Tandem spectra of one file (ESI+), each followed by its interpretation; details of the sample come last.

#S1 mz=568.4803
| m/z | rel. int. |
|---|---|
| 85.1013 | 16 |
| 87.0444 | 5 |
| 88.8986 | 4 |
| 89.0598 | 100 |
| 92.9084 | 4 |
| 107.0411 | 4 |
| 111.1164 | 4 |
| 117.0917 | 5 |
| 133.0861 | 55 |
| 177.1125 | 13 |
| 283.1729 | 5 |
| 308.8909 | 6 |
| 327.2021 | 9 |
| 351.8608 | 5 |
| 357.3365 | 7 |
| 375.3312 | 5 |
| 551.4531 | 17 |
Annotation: Neutral losses: NH3 to 551.4531. Fragments: 551.4531 C30H63O8+, 327.2021 C14H31O8+, 85.1013 C6H13+. Tentatively CCCCCCCCCCCCCCCCOCCOCCOCCOCCOCCOCCOCCO or a related isomer (C30H62O8, [M+NH4]+). Class: Organooxygen compounds. It comes off at 8.0 min.
Ranked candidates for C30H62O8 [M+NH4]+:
  CCCCCCCCCCCCCCCCOCCOCCOCCOCCOCCOCCOCCO (69%)
  none of these (31%)

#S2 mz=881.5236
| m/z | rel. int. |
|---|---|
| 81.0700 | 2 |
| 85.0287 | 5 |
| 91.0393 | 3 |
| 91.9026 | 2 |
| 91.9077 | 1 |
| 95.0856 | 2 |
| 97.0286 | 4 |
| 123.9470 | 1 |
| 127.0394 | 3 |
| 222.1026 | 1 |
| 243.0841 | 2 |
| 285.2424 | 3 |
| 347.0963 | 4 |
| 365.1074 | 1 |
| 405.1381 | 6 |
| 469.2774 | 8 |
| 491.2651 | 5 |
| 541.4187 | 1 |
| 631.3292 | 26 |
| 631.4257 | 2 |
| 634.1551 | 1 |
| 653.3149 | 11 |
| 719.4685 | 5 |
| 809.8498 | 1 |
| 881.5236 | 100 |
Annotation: Neutral losses: C6H10O5 to 719.4685. Low-mass fragments fit 97.0286 C5H5O2+, 91.0393 C3H7O3+, 85.0287 C4H5O2+. No formula scored well. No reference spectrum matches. It comes off at 8.1 min.

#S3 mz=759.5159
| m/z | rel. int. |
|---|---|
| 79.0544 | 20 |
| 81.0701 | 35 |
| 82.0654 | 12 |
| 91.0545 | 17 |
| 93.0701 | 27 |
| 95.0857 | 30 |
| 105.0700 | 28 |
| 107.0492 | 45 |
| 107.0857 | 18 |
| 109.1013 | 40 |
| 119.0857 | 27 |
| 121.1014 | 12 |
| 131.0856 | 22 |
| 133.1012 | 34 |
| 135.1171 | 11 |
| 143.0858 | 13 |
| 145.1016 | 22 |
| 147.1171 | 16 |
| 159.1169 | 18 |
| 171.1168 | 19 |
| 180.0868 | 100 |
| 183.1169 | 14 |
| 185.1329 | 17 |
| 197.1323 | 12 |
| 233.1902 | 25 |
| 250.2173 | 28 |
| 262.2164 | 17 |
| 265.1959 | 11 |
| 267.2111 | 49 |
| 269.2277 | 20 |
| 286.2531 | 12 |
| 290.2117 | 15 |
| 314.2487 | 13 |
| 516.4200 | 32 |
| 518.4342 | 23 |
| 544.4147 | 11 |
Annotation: Low-mass fragments fit 109.1013 C8H13+, 107.0492 C7H7O+, 81.0701 C6H9+. Candidate ion formulas, none certain: C43H71N2O9+ 0.22. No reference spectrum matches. It comes off at 7.9 min.

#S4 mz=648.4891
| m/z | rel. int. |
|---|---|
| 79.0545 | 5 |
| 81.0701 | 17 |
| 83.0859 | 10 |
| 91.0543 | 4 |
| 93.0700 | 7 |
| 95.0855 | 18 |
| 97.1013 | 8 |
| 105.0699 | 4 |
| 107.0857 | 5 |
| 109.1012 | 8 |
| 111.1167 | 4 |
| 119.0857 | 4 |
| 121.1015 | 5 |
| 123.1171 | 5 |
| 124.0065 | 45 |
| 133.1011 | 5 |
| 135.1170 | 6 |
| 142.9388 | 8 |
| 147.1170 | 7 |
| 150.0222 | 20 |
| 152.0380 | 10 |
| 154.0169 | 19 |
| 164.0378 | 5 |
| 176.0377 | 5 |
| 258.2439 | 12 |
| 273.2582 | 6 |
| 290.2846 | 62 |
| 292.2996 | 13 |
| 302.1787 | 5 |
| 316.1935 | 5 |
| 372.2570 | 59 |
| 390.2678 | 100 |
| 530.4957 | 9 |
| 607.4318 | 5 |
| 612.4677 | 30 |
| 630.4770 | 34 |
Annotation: Neutral losses: H2O to 630.4770, 2 H2O to 612.4677. Fragment formulas: 390.2678 C20H40NO4S+, 372.2570 C20H38NO3S+, 290.2846 C20H36N+, 124.0065 C2H6NO3S+. Likely formula C35H69NO7S ([M+H]+, ion C35H70NO7S+). It comes off at 8.1 min.

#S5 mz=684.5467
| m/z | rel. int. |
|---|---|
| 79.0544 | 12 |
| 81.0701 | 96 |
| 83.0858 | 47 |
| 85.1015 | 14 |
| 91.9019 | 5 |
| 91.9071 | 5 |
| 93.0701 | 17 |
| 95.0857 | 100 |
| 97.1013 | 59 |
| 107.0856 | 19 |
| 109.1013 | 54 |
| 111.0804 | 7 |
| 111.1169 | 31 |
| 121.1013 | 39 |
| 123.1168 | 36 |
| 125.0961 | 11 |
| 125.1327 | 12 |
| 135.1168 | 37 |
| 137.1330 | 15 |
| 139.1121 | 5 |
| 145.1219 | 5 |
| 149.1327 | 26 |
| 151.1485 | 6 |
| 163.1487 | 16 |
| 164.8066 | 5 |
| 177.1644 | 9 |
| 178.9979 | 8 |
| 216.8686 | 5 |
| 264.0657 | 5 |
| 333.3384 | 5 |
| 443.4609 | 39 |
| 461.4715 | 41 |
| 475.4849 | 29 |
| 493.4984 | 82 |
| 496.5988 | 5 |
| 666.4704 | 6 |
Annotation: Low-mass fragments fit 97.1013 C7H13+, 95.0857 C7H11+, 81.0701 C6H9+. No formula scored well. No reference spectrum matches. It comes off at 7.9 min.

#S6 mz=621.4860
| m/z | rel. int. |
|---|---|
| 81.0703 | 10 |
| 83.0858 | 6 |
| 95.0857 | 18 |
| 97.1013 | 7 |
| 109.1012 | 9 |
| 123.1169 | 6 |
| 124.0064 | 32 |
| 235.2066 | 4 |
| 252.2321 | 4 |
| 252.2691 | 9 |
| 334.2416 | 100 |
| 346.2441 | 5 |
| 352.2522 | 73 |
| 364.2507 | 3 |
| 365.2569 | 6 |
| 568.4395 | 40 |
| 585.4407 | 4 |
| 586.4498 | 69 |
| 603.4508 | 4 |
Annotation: Neutral losses: H2O + NH3 to 586.4498. Tentatively CCCCCCCCC=CCCCCC(O)C(=O)NC(CS(=O)(=O)O)C(O)CCCCCCCCCCCCCC or a related isomer (C33H65NO6S, [M+NH4]+). Class: Fatty Acyls. It comes off at 7.8 min.
Ranked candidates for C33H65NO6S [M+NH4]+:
  CCCCCCCCC=CCCCCC(O)C(=O)NC(CS(=O)(=O)O)C(O)CCCCCCCCCCCCCC (59%)
  none of these (41%)

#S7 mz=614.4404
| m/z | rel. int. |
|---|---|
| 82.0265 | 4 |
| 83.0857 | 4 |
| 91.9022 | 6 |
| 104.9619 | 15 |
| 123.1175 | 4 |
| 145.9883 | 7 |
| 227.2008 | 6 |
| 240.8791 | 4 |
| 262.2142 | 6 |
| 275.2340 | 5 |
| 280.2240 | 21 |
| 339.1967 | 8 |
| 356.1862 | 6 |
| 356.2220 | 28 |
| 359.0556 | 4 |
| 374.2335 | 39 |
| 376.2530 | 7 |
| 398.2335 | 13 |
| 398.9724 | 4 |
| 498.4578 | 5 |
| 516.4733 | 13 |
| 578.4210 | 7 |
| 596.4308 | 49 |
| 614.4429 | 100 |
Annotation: Neutral losses: H2O to 596.4308, 2 H2O to 578.4210. Assigned ions: 596.4308 C32H63NNaO5S+, 374.2335 C17H37NNaO4S+. Ion formula probably C32H65NNaO6S+. It comes off at 8.0 min.
Ranked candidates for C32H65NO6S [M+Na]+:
  CC(C)CCCCCCCCCCCC(O)C(CS(=O)(=O)O)NC(=O)C(O)CCCCCCCCCCC(C)C (19%)
  none of these (81%)

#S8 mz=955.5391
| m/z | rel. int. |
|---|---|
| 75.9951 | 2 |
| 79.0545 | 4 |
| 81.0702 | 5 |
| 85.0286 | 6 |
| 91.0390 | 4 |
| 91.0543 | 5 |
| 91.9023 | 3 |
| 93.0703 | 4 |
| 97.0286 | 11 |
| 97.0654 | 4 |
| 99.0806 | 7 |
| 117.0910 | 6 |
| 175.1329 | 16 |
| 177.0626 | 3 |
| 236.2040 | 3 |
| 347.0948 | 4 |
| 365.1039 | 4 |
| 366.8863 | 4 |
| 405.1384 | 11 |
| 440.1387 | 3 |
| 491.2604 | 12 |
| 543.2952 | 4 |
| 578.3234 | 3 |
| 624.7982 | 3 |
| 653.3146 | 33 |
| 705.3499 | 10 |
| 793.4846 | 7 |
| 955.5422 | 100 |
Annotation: Neutral losses: C6H10O5 to 793.4846. Low-mass fragments fit 99.0806 C6H11O+, 97.0286 C5H5O2+, 85.0286 C4H5O2+. No formula scored well. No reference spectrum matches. It comes off at 7.8 min.

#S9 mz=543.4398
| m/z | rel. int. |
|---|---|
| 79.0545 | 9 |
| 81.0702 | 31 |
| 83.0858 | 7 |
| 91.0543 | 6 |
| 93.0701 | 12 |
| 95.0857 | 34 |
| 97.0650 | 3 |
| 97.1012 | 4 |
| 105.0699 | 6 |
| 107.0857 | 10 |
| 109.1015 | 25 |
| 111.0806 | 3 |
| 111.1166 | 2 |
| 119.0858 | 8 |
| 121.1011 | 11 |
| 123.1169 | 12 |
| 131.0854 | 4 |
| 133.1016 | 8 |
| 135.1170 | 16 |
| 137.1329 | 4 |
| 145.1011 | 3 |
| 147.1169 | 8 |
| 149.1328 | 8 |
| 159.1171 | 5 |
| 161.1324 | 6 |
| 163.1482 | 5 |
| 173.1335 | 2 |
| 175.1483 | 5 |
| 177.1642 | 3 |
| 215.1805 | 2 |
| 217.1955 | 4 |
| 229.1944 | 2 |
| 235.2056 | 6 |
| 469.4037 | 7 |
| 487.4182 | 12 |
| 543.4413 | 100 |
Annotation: Main product ions: 135.1170 C10H15+, 109.1015 C8H13+, 107.0857 C8H11+, 95.0857 C7H11+, 93.0701 C7H9+, 81.0702 C6H9+. Likely formula C35H60O5 ([M+H-H2O]+, ion C35H59O4+). Class: Glycerolipids. It comes off at 8.1 min.

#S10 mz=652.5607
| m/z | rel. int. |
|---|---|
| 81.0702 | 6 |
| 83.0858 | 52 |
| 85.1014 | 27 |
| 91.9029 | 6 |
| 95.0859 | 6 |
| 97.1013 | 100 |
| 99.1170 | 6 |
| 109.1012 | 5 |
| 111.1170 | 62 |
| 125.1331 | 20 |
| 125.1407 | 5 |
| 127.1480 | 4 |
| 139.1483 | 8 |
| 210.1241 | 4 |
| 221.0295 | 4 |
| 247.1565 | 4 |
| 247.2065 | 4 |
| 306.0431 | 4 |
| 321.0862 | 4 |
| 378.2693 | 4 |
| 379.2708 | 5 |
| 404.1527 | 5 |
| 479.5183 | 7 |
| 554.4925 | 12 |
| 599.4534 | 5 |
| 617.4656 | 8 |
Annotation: Low-mass fragments fit 111.1170 C8H15+, 97.1013 C7H13+, 83.0858 C6H11+. No formula scored well. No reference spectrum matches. It comes off at 8.1 min.

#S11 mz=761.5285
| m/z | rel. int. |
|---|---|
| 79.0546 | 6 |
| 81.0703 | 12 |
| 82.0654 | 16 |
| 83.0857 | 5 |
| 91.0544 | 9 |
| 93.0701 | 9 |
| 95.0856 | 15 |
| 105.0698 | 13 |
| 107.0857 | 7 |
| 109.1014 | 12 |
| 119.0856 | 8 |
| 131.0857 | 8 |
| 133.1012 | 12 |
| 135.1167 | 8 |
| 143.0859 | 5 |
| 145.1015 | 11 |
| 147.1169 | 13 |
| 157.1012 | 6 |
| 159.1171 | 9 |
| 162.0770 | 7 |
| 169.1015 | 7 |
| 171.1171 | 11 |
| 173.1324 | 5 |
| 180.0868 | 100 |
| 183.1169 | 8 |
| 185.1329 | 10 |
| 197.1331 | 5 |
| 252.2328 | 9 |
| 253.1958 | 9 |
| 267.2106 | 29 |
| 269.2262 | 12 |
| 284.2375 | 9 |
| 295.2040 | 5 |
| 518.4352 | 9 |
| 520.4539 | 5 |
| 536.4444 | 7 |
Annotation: Low-mass fragments fit 147.1169 C11H15+, 95.0856 C7H11+, 82.0654 C5H8N+. No formula scored well. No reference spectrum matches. It comes off at 8.2 min.

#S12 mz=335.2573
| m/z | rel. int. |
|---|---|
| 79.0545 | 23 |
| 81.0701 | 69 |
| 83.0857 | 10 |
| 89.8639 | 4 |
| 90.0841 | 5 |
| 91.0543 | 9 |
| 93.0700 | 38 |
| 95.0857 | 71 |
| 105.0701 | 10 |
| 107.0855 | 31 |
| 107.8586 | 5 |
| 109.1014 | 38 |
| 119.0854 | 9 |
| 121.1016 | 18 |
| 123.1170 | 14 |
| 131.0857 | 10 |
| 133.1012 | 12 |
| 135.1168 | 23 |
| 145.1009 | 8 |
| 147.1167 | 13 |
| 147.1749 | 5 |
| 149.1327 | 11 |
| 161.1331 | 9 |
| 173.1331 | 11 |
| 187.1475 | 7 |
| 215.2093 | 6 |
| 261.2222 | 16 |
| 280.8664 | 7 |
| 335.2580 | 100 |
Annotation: Main product ions: 109.1014 C8H13+, 95.0857 C7H11+, 93.0700 C7H9+, 81.0701 C6H9+. A weak lead: MG 18:3, C21H36O4, [M+H-H2O]+. It comes off at 7.9 min.

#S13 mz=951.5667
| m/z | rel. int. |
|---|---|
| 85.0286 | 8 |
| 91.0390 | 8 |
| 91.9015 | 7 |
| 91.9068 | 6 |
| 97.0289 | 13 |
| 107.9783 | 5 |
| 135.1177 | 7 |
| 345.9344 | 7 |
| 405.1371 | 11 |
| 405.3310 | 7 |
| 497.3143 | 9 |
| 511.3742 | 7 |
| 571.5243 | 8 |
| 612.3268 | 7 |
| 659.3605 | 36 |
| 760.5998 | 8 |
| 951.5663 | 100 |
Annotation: Low-mass fragments fit 97.0289 C5H5O2+, 91.0390 C3H7O3+, 85.0286 C4H5O2+. No formula scored well. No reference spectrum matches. It comes off at 8.0 min.

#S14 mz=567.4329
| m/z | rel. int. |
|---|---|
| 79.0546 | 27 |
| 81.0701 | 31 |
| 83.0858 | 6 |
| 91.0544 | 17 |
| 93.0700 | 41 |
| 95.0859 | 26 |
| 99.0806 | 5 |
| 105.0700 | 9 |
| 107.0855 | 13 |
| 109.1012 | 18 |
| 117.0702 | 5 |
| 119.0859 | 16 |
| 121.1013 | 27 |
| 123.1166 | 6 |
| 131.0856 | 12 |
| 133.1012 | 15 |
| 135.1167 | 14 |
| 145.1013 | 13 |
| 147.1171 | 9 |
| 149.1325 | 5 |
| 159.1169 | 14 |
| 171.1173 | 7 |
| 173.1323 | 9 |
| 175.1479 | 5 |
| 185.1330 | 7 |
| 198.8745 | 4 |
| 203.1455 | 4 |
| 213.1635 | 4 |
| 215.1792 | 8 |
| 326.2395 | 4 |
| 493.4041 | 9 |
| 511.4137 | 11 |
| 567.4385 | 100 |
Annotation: Low-mass fragments fit 93.0700 C7H9+, 81.0701 C6H9+, 79.0546 C6H7+. Candidate ion formulas, none certain: C37H60O2P+ 0.17. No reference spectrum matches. It comes off at 7.9 min.

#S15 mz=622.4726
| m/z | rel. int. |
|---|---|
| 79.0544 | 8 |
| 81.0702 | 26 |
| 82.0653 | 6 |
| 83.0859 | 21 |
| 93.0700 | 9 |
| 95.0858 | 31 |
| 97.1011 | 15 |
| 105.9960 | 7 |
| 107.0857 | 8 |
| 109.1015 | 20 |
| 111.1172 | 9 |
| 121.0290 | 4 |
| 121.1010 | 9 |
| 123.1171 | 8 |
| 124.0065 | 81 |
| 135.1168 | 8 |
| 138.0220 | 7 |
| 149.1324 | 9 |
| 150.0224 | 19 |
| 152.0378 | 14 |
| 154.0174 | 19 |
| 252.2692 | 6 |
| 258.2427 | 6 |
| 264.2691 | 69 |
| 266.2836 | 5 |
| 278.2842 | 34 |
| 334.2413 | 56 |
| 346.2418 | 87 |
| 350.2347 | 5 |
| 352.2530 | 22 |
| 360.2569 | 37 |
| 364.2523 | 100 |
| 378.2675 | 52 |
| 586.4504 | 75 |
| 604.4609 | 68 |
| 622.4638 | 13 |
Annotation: Neutral losses: H2O to 604.4609, 2 H2O to 586.4504. Low-mass fragments fit 95.0858 C7H11+, 83.0859 C6H11+, 81.0702 C6H9+. Candidate ion formulas, none certain: C33H68NO7S+ 0.33. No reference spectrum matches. It comes off at 8.0 min.

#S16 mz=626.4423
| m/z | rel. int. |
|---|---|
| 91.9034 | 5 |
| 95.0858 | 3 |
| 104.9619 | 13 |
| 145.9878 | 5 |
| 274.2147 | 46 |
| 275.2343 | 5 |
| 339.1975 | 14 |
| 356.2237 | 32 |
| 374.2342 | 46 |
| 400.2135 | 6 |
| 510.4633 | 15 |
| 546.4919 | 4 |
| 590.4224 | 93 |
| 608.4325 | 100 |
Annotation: Neutral losses: H2O to 608.4325, 2 H2O to 590.4224. Tentatively CCCCCCCCC=CCCCCC(O)C(=O)NC(CS(=O)(=O)O)C(O)CCCCCCCCCCCCCC or a related isomer (C33H65NO6S, [M+Na]+). Class: Fatty Acyls. Another ion of the same compound would help confirm this. It comes off at 7.7 min.

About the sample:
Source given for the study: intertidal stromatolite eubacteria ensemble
Instrument: Q Exactive
Preparation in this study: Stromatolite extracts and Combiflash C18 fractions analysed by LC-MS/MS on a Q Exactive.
Setting: intertidal pool
Title: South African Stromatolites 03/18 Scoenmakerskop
